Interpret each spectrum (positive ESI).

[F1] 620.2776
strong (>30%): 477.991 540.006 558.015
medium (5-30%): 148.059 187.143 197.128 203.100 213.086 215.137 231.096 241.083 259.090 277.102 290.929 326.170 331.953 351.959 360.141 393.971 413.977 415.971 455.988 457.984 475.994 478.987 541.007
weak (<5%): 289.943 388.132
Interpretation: Ion formula C25H42N5O13+; adduct and structure open. A better scan would help confirm this. Much of the strong signal is not assigned to this ion. Eluted at 2.8 min.

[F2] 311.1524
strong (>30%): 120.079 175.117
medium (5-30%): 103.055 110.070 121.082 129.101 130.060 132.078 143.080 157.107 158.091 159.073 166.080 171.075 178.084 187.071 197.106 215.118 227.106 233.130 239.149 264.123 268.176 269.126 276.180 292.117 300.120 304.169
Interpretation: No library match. No formula scored well. Low-mass fragments fit 143.080 C6H11N2O2+, 103.055 C8H7+. Eluted at 2.9 min.

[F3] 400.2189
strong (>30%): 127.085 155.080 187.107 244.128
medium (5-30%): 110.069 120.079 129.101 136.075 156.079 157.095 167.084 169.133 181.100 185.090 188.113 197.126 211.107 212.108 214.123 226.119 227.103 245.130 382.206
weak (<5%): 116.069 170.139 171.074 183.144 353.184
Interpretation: C17H30N5O6+; most likely C17H29N5O6 as [M+H]+. No structure assigned. Class: Polypeptides. Estimated probability 0.89. Eluted at 2.9 min.
Fragment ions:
  120.079 = C8H10N+
  127.085 = C6H11N2O+
  136.075 = C8H10NO+
  155.080 = C7H11N2O2+
  169.133 = C9H17N2O+
  181.100 = C14H13+
  187.107 = C8H15N2O3+
  211.107 = C10H15N2O3+
  214.123 = C14H16NO+
  227.103 = C10H15N2O4+
  244.128 = C10H18N3O4+
  382.206 = C17H28N5O5+ (H2O lost)

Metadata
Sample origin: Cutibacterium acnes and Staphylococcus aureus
Acquired on: maXis
Preparation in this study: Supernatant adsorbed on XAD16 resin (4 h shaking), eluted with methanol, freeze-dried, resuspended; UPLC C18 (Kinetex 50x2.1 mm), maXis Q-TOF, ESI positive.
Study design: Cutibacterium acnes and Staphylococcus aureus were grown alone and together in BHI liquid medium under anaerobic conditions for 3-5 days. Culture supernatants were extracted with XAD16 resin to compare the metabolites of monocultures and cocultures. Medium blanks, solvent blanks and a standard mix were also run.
Medium: BHI liquid medium
Method: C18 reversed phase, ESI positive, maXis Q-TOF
Strain: KPA171202 and JE2
Material: culture supernatant XAD16 extract
Setting: anaerobic culture
Treatment: coculture
Title: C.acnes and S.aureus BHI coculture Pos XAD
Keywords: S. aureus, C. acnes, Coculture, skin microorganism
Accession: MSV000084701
